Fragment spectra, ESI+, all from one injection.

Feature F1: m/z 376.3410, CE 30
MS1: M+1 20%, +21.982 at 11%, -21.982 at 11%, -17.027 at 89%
  57.0708:59 = C4H9+
  69.0706:32 = C5H9+
  71.0862:56 = C5H11+
  81.0706:47 = C6H9+
  83.0861:54 = C6H11+
  85.0652:31 = C5H9O+
  89.0604:22
  95.0862:65 = C7H11+
  97.0653:22 = C6H9O+
  109.0322:100
  111.1175:31 = C8H15+
  119.0864:22 = C9H11+
  123.1165:45 = C9H15+
  341.3069:68 = C21H41O3+
Assignment: Ion formula C21H46NO4+; adduct and structure open. Likely class: Glycerolipids. Confidence 1.00. tR 16.5 min.

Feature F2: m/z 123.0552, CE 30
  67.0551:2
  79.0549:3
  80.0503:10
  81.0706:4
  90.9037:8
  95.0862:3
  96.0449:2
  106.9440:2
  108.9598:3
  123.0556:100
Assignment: Likely Nicotinamide, NC(=O)c1cccnc1 (C6H6N2O, [M+H]+). tR 16.5 min.

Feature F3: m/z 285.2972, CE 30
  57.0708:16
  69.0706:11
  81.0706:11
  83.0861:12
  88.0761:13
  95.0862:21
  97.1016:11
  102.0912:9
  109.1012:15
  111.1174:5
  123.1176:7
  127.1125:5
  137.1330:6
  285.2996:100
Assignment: Small ions: 83.0861 C6H11+, 81.0706 C6H9+, 69.0706 C5H9+. tR 16.6 min.

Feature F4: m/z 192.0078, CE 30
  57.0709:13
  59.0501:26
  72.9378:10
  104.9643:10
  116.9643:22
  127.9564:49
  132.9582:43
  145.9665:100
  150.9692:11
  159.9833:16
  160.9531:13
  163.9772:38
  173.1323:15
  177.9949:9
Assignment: Likely inorganic or metal-containing ion. Confidence 0.80. tR 16.6 min.

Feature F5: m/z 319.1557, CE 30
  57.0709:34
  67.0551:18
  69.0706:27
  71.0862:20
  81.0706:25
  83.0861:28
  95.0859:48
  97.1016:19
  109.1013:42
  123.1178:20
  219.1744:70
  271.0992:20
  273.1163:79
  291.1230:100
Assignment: Precursor loses C2H6O to 273.1163. Small ions: 123.1178 C9H15+, 109.1013 C8H13+, 97.1016 C7H13+, 95.0859 C7H11+, 83.0861 C6H11+, 81.0706 C6H9+, 71.0862 C5H11+, 69.0706 C5H9+. tR 16.7 min.

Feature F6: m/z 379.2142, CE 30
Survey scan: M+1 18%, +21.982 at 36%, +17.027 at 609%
  57.0708:11 = C4H9+
  71.0862:10 = C5H11+
  73.0294:7 = C3H5O2+
  81.0706:4
  85.1014:6 = C6H13+
  89.0604:4 = C4H9O2+
  95.0862:3
  102.9853:19 = C3H3O2S+
  109.1013:4
  120.9959:100 = C3H5O3S+
  193.0160:8
  232.0770:3
Assignment: Likely formula C18H34O6S ([M+H]+, ion C18H35O6S+). Confidence 0.88. tR 16.8 min.
Candidates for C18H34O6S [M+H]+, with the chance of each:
  CCCCCCCCCCCCOC(=O)CCS(=O)(=O)CCC(=O)O (in silico), p=22%
  not listed, p=78%

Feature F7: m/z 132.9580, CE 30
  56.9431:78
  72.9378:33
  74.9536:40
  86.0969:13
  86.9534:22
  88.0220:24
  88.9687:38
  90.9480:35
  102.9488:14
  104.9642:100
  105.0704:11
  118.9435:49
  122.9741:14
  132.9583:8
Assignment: Likely inorganic or metal-containing ion. Confidence 0.80. tR 16.8 min.

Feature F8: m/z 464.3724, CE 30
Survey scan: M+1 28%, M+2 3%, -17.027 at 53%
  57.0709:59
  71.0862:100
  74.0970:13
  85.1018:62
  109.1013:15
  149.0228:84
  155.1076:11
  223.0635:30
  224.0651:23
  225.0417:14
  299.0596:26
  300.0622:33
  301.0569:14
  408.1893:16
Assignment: Best ion formula, uncertain: C28H50NO4+. This scan alone may not settle the call. tR 16.9 min.

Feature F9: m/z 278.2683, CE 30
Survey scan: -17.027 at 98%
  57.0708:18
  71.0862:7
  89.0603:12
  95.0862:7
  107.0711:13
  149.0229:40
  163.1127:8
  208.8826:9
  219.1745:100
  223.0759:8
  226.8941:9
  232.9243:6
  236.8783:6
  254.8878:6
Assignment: Best ion formula, uncertain: C15H36NO3+. This ion alone may not settle the call. Some main peaks are unassigned, so the spectrum may be mixed. tR 16.9 min.

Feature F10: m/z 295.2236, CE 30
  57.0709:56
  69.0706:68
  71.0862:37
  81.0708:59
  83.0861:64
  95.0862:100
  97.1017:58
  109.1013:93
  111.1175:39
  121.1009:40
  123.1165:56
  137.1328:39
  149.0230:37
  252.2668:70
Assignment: Small ions: 111.1175 C8H15+, 97.1017 C7H13+, 95.0862 C7H11+, 83.0861 C6H11+, 71.0862 C5H11+, 69.0706 C5H9+. tR 17.4 min.

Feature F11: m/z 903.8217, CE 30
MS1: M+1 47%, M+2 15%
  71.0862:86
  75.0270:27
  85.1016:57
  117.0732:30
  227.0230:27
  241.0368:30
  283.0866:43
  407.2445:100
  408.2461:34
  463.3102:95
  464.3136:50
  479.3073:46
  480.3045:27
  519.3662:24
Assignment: Small ions: 85.1016 C6H13+, 71.0862 C5H11+. tR 17.6 min.

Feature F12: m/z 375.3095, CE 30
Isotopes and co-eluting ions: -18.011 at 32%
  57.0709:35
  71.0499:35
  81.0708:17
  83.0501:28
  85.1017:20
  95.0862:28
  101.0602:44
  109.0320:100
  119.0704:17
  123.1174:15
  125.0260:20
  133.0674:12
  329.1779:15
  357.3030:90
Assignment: Likely formula C21H42O5 ([M+H]+, ion C21H43O5+). tR 17.8 min.

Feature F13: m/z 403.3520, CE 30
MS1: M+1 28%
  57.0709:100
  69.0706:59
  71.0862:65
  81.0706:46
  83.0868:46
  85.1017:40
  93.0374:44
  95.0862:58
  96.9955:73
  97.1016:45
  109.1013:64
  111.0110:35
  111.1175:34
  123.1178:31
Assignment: Small ions: 123.1178 C9H15+, 111.1175 C8H15+, 109.1013 C8H13+, 97.1016 C7H13+, 95.0862 C7H11+, 85.1017 C6H13+, 81.0706 C6H9+, 71.0862 C5H11+, 69.0706 C5H9+. tR 18.0 min.

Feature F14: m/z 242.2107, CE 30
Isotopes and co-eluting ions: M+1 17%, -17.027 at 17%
  69.0706:17 = C5H9+
  71.0498:16 = C4H7O+
  73.0402:25
  81.0706:20 = C6H9+
  83.0862:21 = C6H11+
  93.0706:10 = C7H9+
  95.0861:31 = C7H11+
  97.1016:11 = C7H13+
  109.1013:22 = C8H13+
  133.1009:11 = C10H13+
  175.1484:18 = C13H19+
  210.1853:34 = C13H24NO+
  225.1853:15 = C14H25O2+
  242.2122:100 = precursor
Assignment: Likely formula C14H27NO2 ([M+H]+, ion C14H28NO2+). Confidence 0.74. tR 18.0 min.
Candidates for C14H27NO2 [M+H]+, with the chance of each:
  methyl (Z)-13-aminotridec-8-enoate, COC(=O)CCCCCCC=CCCCCN, p=23%
  not listed, p=77%

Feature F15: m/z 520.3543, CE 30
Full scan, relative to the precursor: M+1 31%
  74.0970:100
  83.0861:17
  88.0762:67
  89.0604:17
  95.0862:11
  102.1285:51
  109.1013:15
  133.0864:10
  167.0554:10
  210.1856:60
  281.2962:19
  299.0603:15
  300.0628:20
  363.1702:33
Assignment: Small ions: 133.0864 C6H13O3+, 109.1013 C8H13+, 102.1285 C6H16N+, 95.0862 C7H11+, 89.0604 C4H9O2+, 88.0762 C4H10NO+, 83.0861 C6H11+, 74.0970 C4H12N+. Possible markers: 89.0604 (polyethylene glycol unit). tR 18.0 min.

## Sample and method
Source: Homo sapiens
MS platform: Agilent 6545 QTOF
Sample: genotype: control (empty vector); material: breast cancer cells; strain: MDA-MB-231; extract: 80% methanol; chromatography: Reversed phase; Agilent InfityLab Poroshell 120 SB-C18 (100 x 2.1mm, 2.7um)
Study: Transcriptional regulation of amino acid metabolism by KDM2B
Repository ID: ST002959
